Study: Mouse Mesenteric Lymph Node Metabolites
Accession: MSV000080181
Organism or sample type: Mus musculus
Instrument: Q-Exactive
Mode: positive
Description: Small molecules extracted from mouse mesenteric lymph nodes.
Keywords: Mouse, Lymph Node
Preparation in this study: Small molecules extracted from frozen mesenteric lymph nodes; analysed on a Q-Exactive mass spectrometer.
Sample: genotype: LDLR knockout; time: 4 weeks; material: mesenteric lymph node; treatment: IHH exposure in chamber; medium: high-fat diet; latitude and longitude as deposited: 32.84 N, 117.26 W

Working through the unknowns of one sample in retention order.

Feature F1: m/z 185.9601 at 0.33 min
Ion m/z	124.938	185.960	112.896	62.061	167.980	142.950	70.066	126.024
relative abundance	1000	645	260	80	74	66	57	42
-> Likely inorganic or metal-containing ion.

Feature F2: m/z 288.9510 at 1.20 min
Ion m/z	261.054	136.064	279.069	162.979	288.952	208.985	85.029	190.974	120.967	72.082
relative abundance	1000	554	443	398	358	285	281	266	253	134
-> Precursor loses HPO3 to 208.985, H3PO4 to 190.974. Small ions: 85.029 C4H5O2+, 72.082 C4H10N+.

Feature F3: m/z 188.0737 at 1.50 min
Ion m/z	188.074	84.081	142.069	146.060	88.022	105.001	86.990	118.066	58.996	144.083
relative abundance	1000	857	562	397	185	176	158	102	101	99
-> Likely formula C8H13NO2S ([M+H]+, ion C8H14NO2S+). Class: Carboxylic acids and derivatives.
Assigned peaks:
m/z 58.996 C2H3S+
m/z 84.081 C5H10N+
m/z 86.990 C3H3OS+
m/z 88.022 C3H6NS+
m/z 105.001 C3H5O2S+ (loss of C5H9N)
m/z 118.066 C8H8N+ (loss of H6O2S)
m/z 142.069 C7H12NS+ (loss of CH2O2)
m/z 144.083 C7H14NS+ (loss of CO2)
m/z 188.074 C8H14NO2S+ (precursor)
Chance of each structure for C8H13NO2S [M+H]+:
CCCCC1=NC(C(=O)O)CS1 (in silico): 14%
CC(C)CC1=NC(C(=O)O)CS1: 12%
2-butan-2-yl-4,5-dihydro-1,3-thiazole-4-carboxylic acid, CCC(C)C1=NC(C(=O)O)CS1: 9%
something else: 65%
